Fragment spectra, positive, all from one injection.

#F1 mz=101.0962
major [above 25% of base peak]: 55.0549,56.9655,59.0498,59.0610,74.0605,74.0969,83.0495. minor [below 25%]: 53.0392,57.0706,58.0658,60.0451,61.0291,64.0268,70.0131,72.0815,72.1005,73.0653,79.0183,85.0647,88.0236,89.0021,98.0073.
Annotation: Ion formula probably C6H13O+. This scan alone may not settle the call. RT 884 s.

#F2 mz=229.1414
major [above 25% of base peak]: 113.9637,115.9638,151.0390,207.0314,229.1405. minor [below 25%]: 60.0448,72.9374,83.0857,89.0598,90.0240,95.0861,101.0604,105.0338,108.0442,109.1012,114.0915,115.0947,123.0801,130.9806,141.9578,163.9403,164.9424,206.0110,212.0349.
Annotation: Ion formula probably C10H22NaO4+. This ion alone may not settle the call. Some main peaks are unassigned, so the spectrum may be mixed. RT 884 s.

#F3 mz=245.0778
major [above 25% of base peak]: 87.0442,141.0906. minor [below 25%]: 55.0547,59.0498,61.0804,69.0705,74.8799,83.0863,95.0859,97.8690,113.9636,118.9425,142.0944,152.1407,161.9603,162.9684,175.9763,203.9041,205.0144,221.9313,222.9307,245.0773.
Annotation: [M+Na]+ of C12H14O4, probably Diethyl phthalate, CCOC(=O)c1ccccc1C(=O)OCC. Class: Benzene and substituted derivatives. This ion alone may not settle the call. (p = 0.89). RT 884 s.
Assigned peaks: 55.0547 = C4H7+ | 59.0498 = C3H7O+ | 69.0705 = C5H9+ | 83.0863 = C6H11+ | 87.0442 = C4H7O2+ | 95.0859 = C7H11+ | 141.0906 = C8H13O2+ | 245.0773 = C12H14NaO4+ precursor

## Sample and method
Organisms in the study include: Bacteria, Fungi
Acquired on: Q Exactive Plus
Study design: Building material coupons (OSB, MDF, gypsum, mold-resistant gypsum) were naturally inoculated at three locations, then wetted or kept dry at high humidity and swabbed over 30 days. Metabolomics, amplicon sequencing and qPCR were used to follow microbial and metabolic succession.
Material: building material coupon swab
Setting: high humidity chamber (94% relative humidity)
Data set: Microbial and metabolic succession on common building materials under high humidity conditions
